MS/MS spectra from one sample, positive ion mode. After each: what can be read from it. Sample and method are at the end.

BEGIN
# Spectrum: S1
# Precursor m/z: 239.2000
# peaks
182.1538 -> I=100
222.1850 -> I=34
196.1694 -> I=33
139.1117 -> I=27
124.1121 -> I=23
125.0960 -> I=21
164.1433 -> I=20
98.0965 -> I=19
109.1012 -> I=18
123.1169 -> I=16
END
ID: Likely formula C15H26O2 ([M+H]+, ion C15H27O2+). Observed at 16.4 min.

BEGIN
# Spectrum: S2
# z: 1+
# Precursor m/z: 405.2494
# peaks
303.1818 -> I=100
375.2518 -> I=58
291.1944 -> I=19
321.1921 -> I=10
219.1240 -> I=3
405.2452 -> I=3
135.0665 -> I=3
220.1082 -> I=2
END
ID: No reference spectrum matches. Formula candidates: C21H33N4O4+, score 0.10. Observed at 16.4 min.

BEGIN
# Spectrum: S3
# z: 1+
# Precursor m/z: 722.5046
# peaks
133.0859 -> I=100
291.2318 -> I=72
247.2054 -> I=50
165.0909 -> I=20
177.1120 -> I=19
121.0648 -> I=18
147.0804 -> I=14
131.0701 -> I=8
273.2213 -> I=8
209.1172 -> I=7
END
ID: [M+NH4]+ of C37H68O12; a weak lead is CCCCCCCCCc1ccc(OCCOCCOCCOCCOCCOCCOCCOCCOCCOCCOCCO)cc1 or something close to it. Class: Phenol ethers. Estimated probability 0.53. Observed at 16.5 min.
Peak assignments: 121.0648: C8H9O+; 131.0701: C6H11O3+; 133.0859: C6H13O3+; 147.0804: C10H11O+; 165.0909: C10H13O2+; 177.1120: C8H17O4+; 209.1172: C12H17O3+; 247.2054: C17H27O+; 273.2213: C19H29O+; 291.2318: C19H31O2+
Structure candidates for C37H68O12 [M+NH4]+, most likely first: CCCCCCCCCc1ccc(OCCOCCOCCOCCOCCOCCOCCOCCOCCOCCOCCO)cc1 (0.39); CCCCCCC(C)(C)c1ccc(OCCOCCOCCOCCOCCOCCOCCOCCOCCOCCOCCO)cc1 (0.05); CCC(C)CCC(CC)c1ccc(OCCOCCOCCOCCOCCOCCOCCOCCOCCOCCOCCO)cc1 (0.05); CCCCCC(C)(CC)c1ccc(OCCOCCOCCOCCOCCOCCOCCOCCOCCOCCOCCO)cc1 (0.04); something else (0.47)

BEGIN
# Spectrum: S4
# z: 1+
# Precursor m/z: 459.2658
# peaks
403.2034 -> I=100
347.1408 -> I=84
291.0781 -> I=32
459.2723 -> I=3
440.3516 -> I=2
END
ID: Best ion formula, uncertain: C27H40O4P+. Estimated probability 0.54. Observed at 16.6 min.
Peak assignments: 291.0781: C15H16O4P+; 347.1408: C19H24O4P+; 403.2034: C23H32O4P+ (C4H8 lost)

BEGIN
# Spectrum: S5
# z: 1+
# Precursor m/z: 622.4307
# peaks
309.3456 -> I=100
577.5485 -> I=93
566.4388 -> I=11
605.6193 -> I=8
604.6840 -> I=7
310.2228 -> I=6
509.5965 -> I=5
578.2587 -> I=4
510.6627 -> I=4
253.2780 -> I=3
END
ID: Composition C35H60NO8+; not identified further. A better scan would help confirm this. Much of the strong signal is not assigned to this ion. Observed at 16.6 min.

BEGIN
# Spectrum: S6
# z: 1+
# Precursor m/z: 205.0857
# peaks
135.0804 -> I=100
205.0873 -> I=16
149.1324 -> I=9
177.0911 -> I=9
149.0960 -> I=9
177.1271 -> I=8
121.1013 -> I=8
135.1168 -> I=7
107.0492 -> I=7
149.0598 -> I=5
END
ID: Best ion formula, uncertain: C12H13O3+. Estimated probability 0.71. Observed at 16.7 min.
Peak assignments: 107.0492: C7H7O+ (C5H6O2 lost); 121.1013: C9H13+ (C3O3 lost); 135.0804: C9H11O+ (C3H2O2 lost); 149.0598: C9H9O2+ (C3H4O lost); 149.0960: C10H13O+ (C2O2 lost); 177.0911: C11H13O2+ (CO lost); 205.0873: C12H13O3+ precursor

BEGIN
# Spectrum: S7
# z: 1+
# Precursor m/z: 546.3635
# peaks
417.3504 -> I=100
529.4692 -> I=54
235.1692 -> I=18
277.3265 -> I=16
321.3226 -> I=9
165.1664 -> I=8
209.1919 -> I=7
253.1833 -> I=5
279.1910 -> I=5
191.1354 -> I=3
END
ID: Composition C28H52NO9+; not identified further. A better scan would help confirm this. Much of the strong signal is not assigned to this ion. Observed at 16.7 min.

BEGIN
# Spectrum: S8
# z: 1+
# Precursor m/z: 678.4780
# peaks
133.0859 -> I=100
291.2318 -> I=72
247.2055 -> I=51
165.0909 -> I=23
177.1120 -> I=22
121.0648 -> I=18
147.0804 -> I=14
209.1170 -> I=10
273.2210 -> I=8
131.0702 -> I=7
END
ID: [M+NH4]+ of C35H64O11; a weak lead is CCCCCCCCCc1ccc(OCCOCCOCCOCCOCCOCCOCCOCCOCCOCCO)cc1 or something close to it. Class: Phenol ethers. Estimated probability 0.53. Observed at 16.7 min.
Peak assignments: 121.0648: C8H9O+; 131.0702: C6H11O3+; 133.0859: C6H13O3+; 147.0804: C10H11O+; 165.0909: C10H13O2+; 177.1120: C8H17O4+; 209.1170: C12H17O3+; 247.2055: C17H27O+; 273.2210: C19H29O+; 291.2318: C19H31O2+
Structure candidates for C35H64O11 [M+NH4]+, most likely first: CCCCCCCCCc1ccc(OCCOCCOCCOCCOCCOCCOCCOCCOCCOCCO)cc1 (0.34); CC(C)CC(C)CC(C)c1ccc(OCCOCCOCCOCCOCCOCCOCCOCCOCCOCCO)cc1 (0.06); CCC(C)CCC(CC)c1ccc(OCCOCCOCCOCCOCCOCCOCCOCCOCCOCCO)cc1 (0.06); CCCCCCC(C)(C)c1ccc(OCCOCCOCCOCCOCCOCCOCCOCCOCCOCCO)cc1 (0.04); CC(C)CCCCCCc1ccc(OCCOCCOCCOCCOCCOCCOCCOCCOCCOCCO)cc1 (0.03); something else (0.47)

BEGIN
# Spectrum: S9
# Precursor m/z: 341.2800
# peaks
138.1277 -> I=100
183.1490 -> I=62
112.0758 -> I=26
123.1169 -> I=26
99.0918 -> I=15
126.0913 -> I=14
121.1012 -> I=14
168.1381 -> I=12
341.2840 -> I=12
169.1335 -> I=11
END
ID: Best ion formula, uncertain: C19H37N2O3+. Estimated probability 0.63. Observed at 16.8 min.
Peak assignments: 99.0918: C5H11N2+; 112.0758: C6H10NO+; 121.1012: C9H13+; 123.1169: C9H15+; 126.0913: C7H12NO+; 138.1277: C9H16N+; 168.1381: C10H18NO+; 169.1335: C9H17N2O+; 183.1490: C10H19N2O+

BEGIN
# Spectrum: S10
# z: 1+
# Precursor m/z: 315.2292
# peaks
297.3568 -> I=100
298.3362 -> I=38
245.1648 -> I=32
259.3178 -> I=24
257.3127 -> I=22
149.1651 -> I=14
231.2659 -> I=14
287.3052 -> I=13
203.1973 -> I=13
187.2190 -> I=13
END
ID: Best ion formula, uncertain: C19H32NaO2+. Observed at 16.8 min.

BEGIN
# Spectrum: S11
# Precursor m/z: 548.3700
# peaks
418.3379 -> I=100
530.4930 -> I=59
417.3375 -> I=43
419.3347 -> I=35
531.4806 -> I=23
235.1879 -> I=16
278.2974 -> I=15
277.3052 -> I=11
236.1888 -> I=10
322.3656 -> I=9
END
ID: Best ion formula, uncertain: C28H55NO7P+. A better scan would help confirm this. Estimated probability 0.69. Observed at 16.8 min.
Peak assignments: 417.3375: C27H45O3+

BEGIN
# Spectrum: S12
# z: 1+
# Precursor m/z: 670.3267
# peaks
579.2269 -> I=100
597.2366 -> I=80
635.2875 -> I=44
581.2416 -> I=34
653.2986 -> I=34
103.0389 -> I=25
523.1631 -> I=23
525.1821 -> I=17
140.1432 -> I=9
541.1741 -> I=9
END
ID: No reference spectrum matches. Formula: undetermined. Neutral losses: NH3 to 653.2986, H2O + NH3 to 635.2875. Low-mass fragments fit 140.1432 C9H18N+, 103.0389 C4H7O3+. Observed at 16.8 min.

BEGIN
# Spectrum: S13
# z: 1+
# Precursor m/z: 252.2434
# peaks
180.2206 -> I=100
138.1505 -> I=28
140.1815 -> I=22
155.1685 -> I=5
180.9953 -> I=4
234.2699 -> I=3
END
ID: Composition C15H30N3+; not identified further. A better scan would help confirm this. Much of the strong signal is not assigned to this ion. Observed at 17.0 min.

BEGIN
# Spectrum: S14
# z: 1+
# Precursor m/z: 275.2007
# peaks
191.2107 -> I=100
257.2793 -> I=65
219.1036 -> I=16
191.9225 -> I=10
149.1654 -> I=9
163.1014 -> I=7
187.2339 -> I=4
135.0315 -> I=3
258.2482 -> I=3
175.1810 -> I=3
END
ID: Best ion formula, uncertain: C18H27O2+. A better scan would help confirm this. Much of the strong signal is not assigned to this ion. Observed at 17.0 min.

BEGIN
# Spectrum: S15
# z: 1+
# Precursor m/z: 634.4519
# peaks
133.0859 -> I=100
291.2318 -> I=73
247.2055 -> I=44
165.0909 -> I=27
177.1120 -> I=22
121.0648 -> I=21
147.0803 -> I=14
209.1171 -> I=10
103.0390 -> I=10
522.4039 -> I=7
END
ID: [M+NH4]+ of C33H60O10; best candidate, uncertain: Nonoxynol-9, CCCCCCCCCc1ccc(OCCOCCOCCOCCOCCOCCOCCOCCOCCO)cc1. Estimated probability 0.66. Observed at 17.0 min.
Peak assignments: 103.0390: C4H7O3+; 121.0648: C8H9O+; 133.0859: C6H13O3+; 147.0803: C10H11O+; 165.0909: C10H13O2+; 177.1120: C8H17O4+; 209.1171: C12H17O3+; 247.2055: C17H27O+; 291.2318: C19H31O2+
Structure candidates for C33H60O10 [M+NH4]+, most likely first: Nonoxynol-9, CCCCCCCCCc1ccc(OCCOCCOCCOCCOCCOCCOCCOCCOCCO)cc1 (0.66); CCC(C)CC(C)(CC)c1ccc(OCCOCCOCCOCCOCCOCCOCCOCCOCCO)cc1 (0.06); CCC(C)CCC(CC)c1ccc(OCCOCCOCCOCCOCCOCCOCCOCCOCCO)cc1 (0.05); CCCCCCC(C)(C)c1ccc(OCCOCCOCCOCCOCCOCCOCCOCCOCCO)cc1 (0.04); something else (0.19)

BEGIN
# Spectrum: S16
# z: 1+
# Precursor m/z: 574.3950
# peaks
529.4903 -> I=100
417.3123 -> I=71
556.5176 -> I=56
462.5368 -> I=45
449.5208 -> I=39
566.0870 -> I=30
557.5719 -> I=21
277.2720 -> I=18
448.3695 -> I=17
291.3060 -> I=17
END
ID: Best ion formula, uncertain: C30H56NO9+. A better scan would help confirm this. Much of the strong signal is not assigned to this ion. Observed at 17.0 min.

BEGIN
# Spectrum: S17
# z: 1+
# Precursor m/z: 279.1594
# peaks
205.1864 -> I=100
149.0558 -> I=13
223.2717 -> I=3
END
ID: Composition C16H23O4+; not identified further. A better scan would help confirm this. Much of the strong signal is not assigned to this ion. Observed at 17.1 min.

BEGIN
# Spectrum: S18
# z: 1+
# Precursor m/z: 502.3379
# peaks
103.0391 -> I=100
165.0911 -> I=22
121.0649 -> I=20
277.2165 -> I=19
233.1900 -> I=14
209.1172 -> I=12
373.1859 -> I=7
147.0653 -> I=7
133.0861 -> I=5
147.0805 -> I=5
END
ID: [M+NH4]+ of C26H44O8; best candidate, uncertain: CC(C)(C)CC(C)(C)c1ccc(OCCOCCOCCOCCOCCOCC(=O)O)cc1. Class: Benzene and substituted derivatives. Estimated probability 0.68. Observed at 17.1 min.
Peak assignments: 103.0391: C4H7O3+; 121.0649: C8H9O+; 133.0861: C6H13O3+; 147.0653: C6H11O4+; 147.0805: C10H11O+; 165.0911: C10H13O2+; 209.1172: C12H17O3+; 233.1900: C16H25O+; 277.2165: C18H29O2+; 373.1859: C18H29O8+
Structure candidates for C26H44O8 [M+NH4]+, most likely first: CC(C)(C)CC(C)(C)c1ccc(OCCOCCOCCOCCOCCOCC(=O)O)cc1 (0.68); CCCCCC(C)(C)c1ccc(OCCOCCOCCOCCOCCOCC(=O)O)cc1 (0.05); CCCCCCCCc1ccc(OCCOCCOCCOCCOCCOCC(=O)O)cc1 (0.04); something else (0.23)

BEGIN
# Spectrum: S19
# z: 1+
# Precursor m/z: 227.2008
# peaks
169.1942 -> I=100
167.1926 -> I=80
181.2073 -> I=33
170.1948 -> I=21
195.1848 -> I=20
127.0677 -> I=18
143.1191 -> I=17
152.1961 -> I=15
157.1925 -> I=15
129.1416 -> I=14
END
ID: Best ion formula, uncertain: C14H27O2+. Much of the strong signal is not assigned to this ion. Observed at 17.2 min.

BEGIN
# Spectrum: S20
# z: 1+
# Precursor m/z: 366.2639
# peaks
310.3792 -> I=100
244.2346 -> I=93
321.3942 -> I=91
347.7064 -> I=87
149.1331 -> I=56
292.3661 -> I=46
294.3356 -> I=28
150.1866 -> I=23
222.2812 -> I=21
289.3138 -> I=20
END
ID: Best ion formula, uncertain: C21H36NO4+. A better scan would help confirm this. Observed at 17.3 min.

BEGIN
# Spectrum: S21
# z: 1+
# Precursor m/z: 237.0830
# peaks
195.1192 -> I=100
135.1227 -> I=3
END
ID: Probably not a sample metabolite as such: calcium adduct ion, CaC8H21O3S+. A better scan would help confirm this. Estimated probability 0.91. Observed at 17.3 min.

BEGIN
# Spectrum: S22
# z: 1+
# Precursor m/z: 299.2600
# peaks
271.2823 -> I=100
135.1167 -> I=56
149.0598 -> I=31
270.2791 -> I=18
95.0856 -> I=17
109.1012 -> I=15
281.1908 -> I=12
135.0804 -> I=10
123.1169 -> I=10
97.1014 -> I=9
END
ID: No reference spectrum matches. Formula: undetermined. Low-mass fragments fit 123.1169 C9H15+, 109.1012 C8H13+, 97.1014 C7H13+, 95.0856 C7H11+. Observed at 17.4 min.

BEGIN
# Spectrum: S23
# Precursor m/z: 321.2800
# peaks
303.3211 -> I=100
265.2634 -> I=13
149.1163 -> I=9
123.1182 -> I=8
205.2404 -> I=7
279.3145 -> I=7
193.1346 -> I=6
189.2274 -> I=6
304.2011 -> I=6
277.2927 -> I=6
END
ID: Best ion formula, uncertain: C21H37O2+. A better scan would help confirm this. Observed at 17.4 min.

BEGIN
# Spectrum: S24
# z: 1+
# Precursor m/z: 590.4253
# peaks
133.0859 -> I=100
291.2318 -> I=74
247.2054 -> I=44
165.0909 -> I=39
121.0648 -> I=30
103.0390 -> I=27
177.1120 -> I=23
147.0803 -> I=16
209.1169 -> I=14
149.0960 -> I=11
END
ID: [M+NH4]+ of C31H56O9; a weak lead is CCCCCCCCCc1ccc(OCCOCCOCCOCCOCCOCCOCCOCCO)cc1 or something close to it. Estimated probability 0.52. Observed at 17.4 min.
Peak assignments: 103.0390: C4H7O3+; 121.0648: C8H9O+; 147.0803: C10H11O+; 149.0960: C10H13O+; 165.0909: C10H13O2+; 209.1169: C12H17O3+; 247.2054: C17H27O+; 291.2318: C19H31O2+
Structure candidates for C31H56O9 [M+NH4]+, most likely first: CCCCCCCCCc1ccc(OCCOCCOCCOCCOCCOCCOCCOCCO)cc1 (0.26); CCCCCCC(C)(C)c1ccc(OCCOCCOCCOCCOCCOCCOCCOCCO)cc1 (0.11); something else (0.63)

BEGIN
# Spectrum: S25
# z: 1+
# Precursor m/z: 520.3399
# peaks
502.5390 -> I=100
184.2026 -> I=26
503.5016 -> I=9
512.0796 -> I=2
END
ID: Composition C26H51NO7P+; not identified further. A better scan would help confirm this. Much of the strong signal is not assigned to this ion. Observed at 17.6 min.

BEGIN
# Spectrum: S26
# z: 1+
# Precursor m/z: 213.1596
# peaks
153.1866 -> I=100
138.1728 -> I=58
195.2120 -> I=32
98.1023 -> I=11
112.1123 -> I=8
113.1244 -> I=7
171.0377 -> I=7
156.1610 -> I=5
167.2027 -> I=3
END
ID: Composition C11H21N2O2+; not identified further. A better scan would help confirm this. Much of the strong signal is not assigned to this ion. Observed at 17.6 min.

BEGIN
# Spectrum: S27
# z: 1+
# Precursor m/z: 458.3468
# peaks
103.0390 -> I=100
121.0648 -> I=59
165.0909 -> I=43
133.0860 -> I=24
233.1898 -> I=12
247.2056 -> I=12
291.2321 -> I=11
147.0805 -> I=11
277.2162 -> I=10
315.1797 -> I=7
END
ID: [M+NH4]+ of C25H44O6; a weak lead is CCCCCCC(C)(C)c1ccc(OCCOCCOCCOCCOCCO)cc1 or something close to it. Class: Benzene and substituted derivatives. Estimated probability 0.50. Observed at 17.6 min.
Peak assignments: 103.0390: C4H7O3+; 121.0648: C8H9O+; 147.0805: C10H11O+; 165.0909: C10H13O2+; 233.1898: C16H25O+; 247.2056: C17H27O+; 315.1797: C16H27O6+
Structure candidates for C25H44O6 [M+NH4]+, most likely first: CCCCCCC(C)(C)c1ccc(OCCOCCOCCOCCOCCO)cc1 (0.39); CCCCCCCCCc1ccc(OCCOCCOCCOCCOCCO)cc1 (0.16); something else (0.45)

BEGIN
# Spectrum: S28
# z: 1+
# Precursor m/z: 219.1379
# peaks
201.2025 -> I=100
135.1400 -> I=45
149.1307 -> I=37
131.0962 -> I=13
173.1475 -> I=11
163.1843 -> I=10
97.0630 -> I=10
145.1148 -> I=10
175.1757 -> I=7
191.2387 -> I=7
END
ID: Best ion formula, uncertain: C14H19O2+. A better scan would help confirm this. Much of the strong signal is not assigned to this ion. Observed at 17.7 min.

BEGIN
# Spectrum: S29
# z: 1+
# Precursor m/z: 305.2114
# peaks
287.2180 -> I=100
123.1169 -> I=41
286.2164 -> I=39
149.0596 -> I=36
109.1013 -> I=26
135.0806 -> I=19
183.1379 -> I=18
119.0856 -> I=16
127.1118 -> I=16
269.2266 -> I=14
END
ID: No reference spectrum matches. Formula: undetermined. Low-mass fragments fit 123.1169 C9H15+, 119.0856 C9H11+, 109.1013 C8H13+. Observed at 17.7 min.

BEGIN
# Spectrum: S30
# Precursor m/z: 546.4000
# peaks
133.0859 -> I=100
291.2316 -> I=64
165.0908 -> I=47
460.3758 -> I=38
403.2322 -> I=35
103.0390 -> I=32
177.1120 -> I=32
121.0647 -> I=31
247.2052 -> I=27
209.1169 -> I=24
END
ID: [M+NH4]+ of C29H52O8; a weak lead is CCCCCCCCCc1ccc(OCCOCCOCCOCCOCCOCCOCCO)cc1 or something close to it. Estimated probability 0.51. Observed at 17.8 min.
Peak assignments: 103.0390: C4H7O3+; 121.0647: C8H9O+; 165.0908: C10H13O2+; 209.1169: C12H17O3+; 247.2052: C17H27O+; 291.2316: C19H31O2+; 403.2322: C20H35O8+
Structure candidates for C29H52O8 [M+NH4]+, most likely first: CCCCCCCCCc1ccc(OCCOCCOCCOCCOCCOCCOCCO)cc1 (0.21); CCCCCCC(C)(C)c1ccc(OCCOCCOCCOCCOCCOCCOCCO)cc1 (0.17); something else (0.62)

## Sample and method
Organism: Homo sapiens
Acquired on: LTQ Orbitrap Velos
Time: 24 h
Treatment: mock infection
Material: primary human airway epithelial cells
Method: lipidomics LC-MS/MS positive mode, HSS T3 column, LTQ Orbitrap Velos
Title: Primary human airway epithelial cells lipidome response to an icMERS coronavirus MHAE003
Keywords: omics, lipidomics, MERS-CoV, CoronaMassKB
